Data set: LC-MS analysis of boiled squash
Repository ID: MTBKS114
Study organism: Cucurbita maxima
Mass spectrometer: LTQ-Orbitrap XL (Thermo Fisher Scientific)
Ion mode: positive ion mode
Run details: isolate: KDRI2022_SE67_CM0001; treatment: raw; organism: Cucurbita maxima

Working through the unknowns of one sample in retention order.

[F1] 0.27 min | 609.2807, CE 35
592.2524,"0.03"|591.2228,"0.02"|578.3307,"0.08"|577.3228,"0.23"|449.2042,"0.21"|448.1665,"0.89"|437.1954,"0.02"|436.0650,"0.11"|434.2123,"0.03"|413.3826,"0.01"|398.2328,"0.21" "C24H32NO4+"|397.1964,"1.00"|395.2601,"0.07" "C26H35O3+"|380.3143,"0.02"|369.2711,"0.02"|368.1175,"0.10"|366.3857,"0.04"|365.1801,"0.12" "C16H29O9+"|348.1248,"0.02"|322.1738,"0.01"|242.2072,"0.01"|236.1275,"0.07" "C13H18NO3+"|224.1797,"0.02"|215.1175,"0.01"|196.1470,"0.02"|195.1308,"0.15"|192.1854,"0.01"|174.0589,"0.03"
Interpretation: Tentatively Reserpine, COC(=O)C1C2CC3c4[nH]c5cc(OC)ccc5c4CCN3CC2CC(OC(=O)c2cc(OC)c(OC)c(OC)c2)C1OC (C33H40N2O9, [M+H]+). This scan alone may not settle the call. Confidence 0.69.
Structure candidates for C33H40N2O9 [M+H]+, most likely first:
Reserpine, COC(=O)C1C2CC3c4[nH]c5cc(OC)ccc5c4CCN3CC2CC(OC(=O)c2cc(OC)c(OC)c(OC)c2)C1OC 0.69
Methoserpidine, COC(=O)C1C2CC3c4[nH]c5ccc(OC)cc5c4CCN3CC2CC(OC(=O)c2cc(OC)c(OC)c(OC)c2)C1OC 0.12
something else 0.19

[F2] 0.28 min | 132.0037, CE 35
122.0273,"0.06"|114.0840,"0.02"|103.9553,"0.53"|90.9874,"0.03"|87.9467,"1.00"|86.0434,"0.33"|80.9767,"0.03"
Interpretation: Reads as inorganic or metal-containing ion. This scan alone may not settle the call. Confidence 0.77.

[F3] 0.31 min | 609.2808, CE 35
592.2723,"0.02"|591.2507,"0.02"|578.3303,"0.08"|577.2805,"0.23"|560.2371,"0.02"|449.3144,"0.19"|448.2155,"0.87"|437.1314,"0.03"|436.1686,"0.13"|434.2451,"0.02"|413.2962,"0.02"|404.1655,"0.01"|398.2171,"0.19" "C20H32NO7+"|397.2378,"1.00" "C25H33O4+"|395.2149,"0.07"|369.2274,"0.02"|368.2206,"0.11" "C23H30NO3+"|366.3483,"0.04"|365.2056,"0.11" "C19H29N2O5+"|348.2709,"0.02"|336.1496,"0.02"|322.1832,"0.01"|236.2295,"0.06"|224.1721,"0.03"|196.1285,"0.02"|195.1145,"0.17" "C10H15N2O2+"|192.0947,"0.02"|174.0502,"0.03"
Interpretation: Tentatively Reserpine, COC(=O)C1C2CC3c4[nH]c5cc(OC)ccc5c4CCN3CC2CC(OC(=O)c2cc(OC)c(OC)c(OC)c2)C1OC (C33H40N2O9, [M+H]+). This scan alone may not settle the call. Confidence 0.56.
Structure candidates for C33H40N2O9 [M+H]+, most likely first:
Reserpine, COC(=O)C1C2CC3c4[nH]c5cc(OC)ccc5c4CCN3CC2CC(OC(=O)c2cc(OC)c(OC)c(OC)c2)C1OC 0.56
Methoserpidine, COC(=O)C1C2CC3c4[nH]c5ccc(OC)cc5c4CCN3CC2CC(OC(=O)c2cc(OC)c(OC)c(OC)c2)C1OC 0.09
something else 0.35

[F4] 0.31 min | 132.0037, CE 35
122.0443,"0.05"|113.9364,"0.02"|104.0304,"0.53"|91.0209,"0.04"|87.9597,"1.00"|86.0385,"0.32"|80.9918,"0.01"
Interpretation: Reads as inorganic or metal-containing ion. This scan alone may not settle the call. Confidence 0.78.

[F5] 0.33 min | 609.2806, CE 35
592.3128,"0.03"|591.3471,"0.02"|578.2668,"0.07"|577.2353,"0.23"|560.2289,"0.02"|449.2424,"0.19" "C27H33N2O4+ (loss of C6H8O5)"|448.2090,"0.88"|437.1650,"0.03"|436.1359,"0.12" "C24H22NO7+ (loss of C9H19NO2)"|434.1368,"0.03"|404.2117,"0.02"|398.2424,"0.22"|397.2300,"1.00"|395.2361,"0.10"|381.2820,"0.02"|380.2072,"0.02"|369.2125,"0.02"|368.2358,"0.11" "C27H30N+"|366.3380,"0.04"|365.2601,"0.13" "C24H33N2O+"|348.3222,"0.02"|336.2664,"0.02"|236.1693,"0.09"|224.1929,"0.04"|196.0980,"0.02"|195.1620,"0.18"|192.1181,"0.02"|174.1320,"0.03"
Interpretation: Tentatively Reserpine, COC(=O)C1C2CC3c4[nH]c5cc(OC)ccc5c4CCN3CC2CC(OC(=O)c2cc(OC)c(OC)c(OC)c2)C1OC (C33H40N2O9, [M+H]+). This scan alone may not settle the call. Confidence 0.55.
Structure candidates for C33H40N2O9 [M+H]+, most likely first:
Reserpine, COC(=O)C1C2CC3c4[nH]c5cc(OC)ccc5c4CCN3CC2CC(OC(=O)c2cc(OC)c(OC)c(OC)c2)C1OC 0.55
Methoserpidine, COC(=O)C1C2CC3c4[nH]c5ccc(OC)cc5c4CCN3CC2CC(OC(=O)c2cc(OC)c(OC)c(OC)c2)C1OC 0.09
something else 0.36

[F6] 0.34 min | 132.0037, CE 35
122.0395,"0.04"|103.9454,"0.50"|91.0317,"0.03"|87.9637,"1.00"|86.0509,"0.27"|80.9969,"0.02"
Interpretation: Reads as inorganic or metal-containing ion. This scan alone may not settle the call. Confidence 0.78.

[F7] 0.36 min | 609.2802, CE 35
592.2371,"0.03"|591.2972,"0.03"|578.3163,"0.09"|577.2568,"0.21" "C32H37N2O8+ (loss of CH4O)"|560.4111,"0.02"|449.2487,"0.20"|448.2216,"0.94"|437.2967,"0.02"|436.2902,"0.10"|434.2060,"0.04"|413.3767,"0.02"|404.2705,"0.02"|398.2672,"0.24" "C25H36NO3+"|397.2413,"1.00"|395.2785,"0.08"|380.2787,"0.02"|369.2213,"0.03"|368.1718,"0.11" "C18H26NO7+"|366.2971,"0.04"|365.2211,"0.15" "C23H29N2O2+"|337.3012,"0.02"|336.3212,"0.02"|236.1383,"0.09"|224.2143,"0.03"|196.1161,"0.02"|195.0969,"0.17" "C6H15N2O5+"|192.2155,"0.02"|174.1193,"0.03"
Interpretation: Best ion formula, uncertain: C33H41N2O9+. This scan alone may not settle the call. Confidence 0.85.

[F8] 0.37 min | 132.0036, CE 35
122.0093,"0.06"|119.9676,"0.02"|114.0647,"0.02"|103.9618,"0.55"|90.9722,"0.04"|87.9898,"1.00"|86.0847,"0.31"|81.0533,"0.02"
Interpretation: Reads as inorganic or metal-containing ion. This scan alone may not settle the call. Confidence 0.77.

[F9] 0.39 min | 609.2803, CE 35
592.3404,"0.04"|591.3255,"0.03"|578.3039,"0.09"|577.2357,"0.23"|449.3011,"0.20" "C30H41O3+ (loss of C3N2O6)"|448.2083,"0.98"|437.1846,"0.02"|436.1978,"0.11" "C22H30NO8+ (loss of C11H11NO)"|434.1968,"0.02"|413.3782,"0.02"|404.2246,"0.01"|398.2609,"0.22"|397.2612,"1.00"|395.2823,"0.09"|380.2739,"0.02"|369.3322,"0.02"|368.2092,"0.12"|366.2238,"0.04" "C27H28N+"|365.2375,"0.13"|348.2039,"0.02"|337.3184,"0.02"|336.1204,"0.02"|236.1201,"0.08"|224.0285,"0.03"|196.1877,"0.01"|195.1126,"0.18" "C10H15N2O2+"|192.1943,"0.02"|174.1031,"0.02"
Interpretation: Tentatively Reserpine, COC(=O)C1C2CC3c4[nH]c5cc(OC)ccc5c4CCN3CC2CC(OC(=O)c2cc(OC)c(OC)c(OC)c2)C1OC (C33H40N2O9, [M+H]+). This scan alone may not settle the call. Confidence 0.57.
Structure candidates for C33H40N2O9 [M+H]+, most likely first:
Reserpine, COC(=O)C1C2CC3c4[nH]c5cc(OC)ccc5c4CCN3CC2CC(OC(=O)c2cc(OC)c(OC)c(OC)c2)C1OC 0.57
Methoserpidine, COC(=O)C1C2CC3c4[nH]c5ccc(OC)cc5c4CCN3CC2CC(OC(=O)c2cc(OC)c(OC)c(OC)c2)C1OC 0.10
something else 0.33

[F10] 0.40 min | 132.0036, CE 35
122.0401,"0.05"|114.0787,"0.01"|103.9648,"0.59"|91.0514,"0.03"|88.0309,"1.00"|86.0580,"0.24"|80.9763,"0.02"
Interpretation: Reads as inorganic or metal-containing ion. This scan alone may not settle the call. Confidence 0.78.

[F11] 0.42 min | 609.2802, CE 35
592.2710,"0.03"|591.3286,"0.04"|578.2404,"0.07" "C32H36NO9+ (loss of CH5N)"|577.2974,"0.22"|560.2660,"0.02"|449.1890,"0.22" "C22H29N2O8+ (loss of C11H12O)"|448.1962,"0.95" "C23H30NO8+ (loss of C10H11NO)"|437.2739,"0.03"|436.0724,"0.13"|434.3347,"0.02"|413.3492,"0.02"|398.2663,"0.24"|397.2168,"1.00"|395.2347,"0.08"|380.3572,"0.02"|369.2892,"0.03"|368.1239,"0.11"|366.3107,"0.05"|365.1722,"0.14"|353.2625,"0.01"|348.2620,"0.02"|337.2789,"0.02"|336.1852,"0.02"|236.1890,"0.08"|224.1702,"0.03"|196.1694,"0.02"|195.0768,"0.16" "C9H11N2O3+"|192.2179,"0.02"
Interpretation: Tentatively Reserpine, COC(=O)C1C2CC3c4[nH]c5cc(OC)ccc5c4CCN3CC2CC(OC(=O)c2cc(OC)c(OC)c(OC)c2)C1OC (C33H40N2O9, [M+H]+). Confidence 0.56.
Structure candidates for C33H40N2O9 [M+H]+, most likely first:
Reserpine, COC(=O)C1C2CC3c4[nH]c5cc(OC)ccc5c4CCN3CC2CC(OC(=O)c2cc(OC)c(OC)c(OC)c2)C1OC 0.56
Methoserpidine, COC(=O)C1C2CC3c4[nH]c5ccc(OC)cc5c4CCN3CC2CC(OC(=O)c2cc(OC)c(OC)c(OC)c2)C1OC 0.04
something else 0.40

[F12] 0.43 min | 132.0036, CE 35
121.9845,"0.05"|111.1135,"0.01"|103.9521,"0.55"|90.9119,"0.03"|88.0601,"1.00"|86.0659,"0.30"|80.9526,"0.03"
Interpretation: Reads as inorganic or metal-containing ion. This scan alone may not settle the call. Confidence 0.78.

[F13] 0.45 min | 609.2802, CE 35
592.3300,"0.04"|591.3959,"0.02"|578.3459,"0.08"|577.2887,"0.26"|449.2775,"0.24" "C28H37N2O3+ (loss of C5H4O6)"|448.2141,"0.98" "C27H30NO5+ (loss of C6H11NO4)"|437.1172,"0.02"|436.0554,"0.14"|434.2938,"0.04"|398.2463,"0.26" "C28H32NO+"|397.3062,"1.00"|395.2141,"0.09"|381.1852,"0.02"|380.2755,"0.03"|369.1049,"0.02"|368.1459,"0.10"|366.2315,"0.04"|365.2123,"0.14" "C24H29O3+"|348.3500,"0.01"|337.2642,"0.02"|336.2791,"0.02"|322.3074,"0.01"|236.1458,"0.11"|224.0650,"0.03"|196.1413,"0.01"|195.1473,"0.18" "C11H19N2O+"|192.0309,"0.02"|174.0890,"0.04"
Interpretation: Best ion formula, uncertain: C33H41N2O9+. This scan alone may not settle the call. Confidence 0.86.

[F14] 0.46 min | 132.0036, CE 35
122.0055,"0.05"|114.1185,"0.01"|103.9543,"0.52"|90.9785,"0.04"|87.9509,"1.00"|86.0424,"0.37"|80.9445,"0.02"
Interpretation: Reads as inorganic or metal-containing ion. This scan alone may not settle the call. Confidence 0.78.

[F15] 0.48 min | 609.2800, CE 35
592.2509,"0.03"|591.3041,"0.03"|578.2869,"0.09"|577.2325,"0.21"|560.2238,"0.02"|449.2503,"0.19"|448.2231,"0.91"|437.0958,"0.03"|436.1091,"0.12"|434.2681,"0.03"|413.3656,"0.02"|404.2067,"0.02"|398.2572,"0.19"|397.2136,"1.00"|395.2471,"0.06" "C28H31N2+"|369.2740,"0.02"|368.1536,"0.11"|366.2692,"0.04"|365.2424,"0.14" "C20H33N2O4+"|348.1356,"0.02"|337.1750,"0.02"|336.2465,"0.02"|333.1960,"0.02"|236.1171,"0.08"|224.1425,"0.02"|195.0593,"0.17" "C5H11N2O6+"|192.0824,"0.02"|174.0298,"0.03"
Interpretation: Tentatively Reserpine, COC(=O)C1C2CC3c4[nH]c5cc(OC)ccc5c4CCN3CC2CC(OC(=O)c2cc(OC)c(OC)c(OC)c2)C1OC (C33H40N2O9, [M+H]+). Confidence 0.56.
Structure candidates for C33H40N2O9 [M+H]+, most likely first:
Reserpine, COC(=O)C1C2CC3c4[nH]c5cc(OC)ccc5c4CCN3CC2CC(OC(=O)c2cc(OC)c(OC)c(OC)c2)C1OC 0.56
Methoserpidine, COC(=O)C1C2CC3c4[nH]c5ccc(OC)cc5c4CCN3CC2CC(OC(=O)c2cc(OC)c(OC)c(OC)c2)C1OC 0.18
something else 0.26

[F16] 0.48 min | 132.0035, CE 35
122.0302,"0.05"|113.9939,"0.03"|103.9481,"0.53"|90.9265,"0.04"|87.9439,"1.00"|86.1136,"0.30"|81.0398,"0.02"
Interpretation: Reads as inorganic or metal-containing ion. This scan alone may not settle the call. Confidence 0.77.

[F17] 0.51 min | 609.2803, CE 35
592.2861,"0.03"|591.2772,"0.02"|578.4207,"0.08"|577.2293,"0.22"|560.2229,"0.02"|449.2733,"0.20"|448.1907,"0.87" "C30H26NO3+ (loss of C3H15NO6)"|437.2140,"0.02"|436.2560,"0.09"|434.1840,"0.03"|413.2065,"0.01"|398.2503,"0.22"|397.2465,"1.00"|395.2049,"0.07"|380.2753,"0.02"|369.2855,"0.03"|368.2190,"0.12"|366.1888,"0.04"|365.2245,"0.15"|348.2839,"0.03"|336.2543,"0.03"|237.2598,"0.01"|236.1191,"0.09"|224.0943,"0.03"|196.1286,"0.02"|195.0388,"0.17" "C8H7N2O4+"|192.1048,"0.02"|174.1902,"0.03"
Interpretation: Tentatively Reserpine, COC(=O)C1C2CC3c4[nH]c5cc(OC)ccc5c4CCN3CC2CC(OC(=O)c2cc(OC)c(OC)c(OC)c2)C1OC (C33H40N2O9, [M+H]+). This scan alone may not settle the call. Confidence 0.52.
Structure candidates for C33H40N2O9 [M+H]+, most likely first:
Reserpine, COC(=O)C1C2CC3c4[nH]c5cc(OC)ccc5c4CCN3CC2CC(OC(=O)c2cc(OC)c(OC)c(OC)c2)C1OC 0.52
Methoserpidine, COC(=O)C1C2CC3c4[nH]c5ccc(OC)cc5c4CCN3CC2CC(OC(=O)c2cc(OC)c(OC)c(OC)c2)C1OC 0.14
something else 0.34

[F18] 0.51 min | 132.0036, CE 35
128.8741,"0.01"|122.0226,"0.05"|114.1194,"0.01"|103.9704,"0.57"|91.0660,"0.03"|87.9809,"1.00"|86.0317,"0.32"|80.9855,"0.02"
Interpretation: Reads as inorganic or metal-containing ion. Confidence 0.80.

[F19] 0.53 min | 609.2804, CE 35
592.2365,"0.03"|591.2480,"0.02"|578.2454,"0.07"|577.2736,"0.22"|560.2277,"0.01"|449.3021,"0.20" "C30H41O3+ (loss of C3N2O6)"|448.1719,"0.85"|437.2630,"0.02"|436.1308,"0.13"|434.1461,"0.03"|413.2756,"0.02"|398.2479,"0.20" "C28H32NO+"|397.2148,"1.00"|395.2559,"0.08"|380.3175,"0.02"|369.3356,"0.02"|368.1799,"0.10"|366.2203,"0.05" "C27H28N+"|365.2125,"0.12" "C24H29O3+"|348.0961,"0.02"|337.3160,"0.01"|336.2791,"0.02"|333.2684,"0.02"|236.1897,"0.09"|224.1387,"0.02"|195.1156,"0.19" "C15H15+"|192.1870,"0.02"|174.0776,"0.03"
Interpretation: Tentatively Reserpine, COC(=O)C1C2CC3c4[nH]c5cc(OC)ccc5c4CCN3CC2CC(OC(=O)c2cc(OC)c(OC)c(OC)c2)C1OC (C33H40N2O9, [M+H]+). Class: Corynanthean-type alkaloids. Confidence 0.56.
Structure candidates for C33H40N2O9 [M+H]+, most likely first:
Reserpine, COC(=O)C1C2CC3c4[nH]c5cc(OC)ccc5c4CCN3CC2CC(OC(=O)c2cc(OC)c(OC)c(OC)c2)C1OC 0.56
Methoserpidine, COC(=O)C1C2CC3c4[nH]c5ccc(OC)cc5c4CCN3CC2CC(OC(=O)c2cc(OC)c(OC)c(OC)c2)C1OC 0.07
something else 0.37
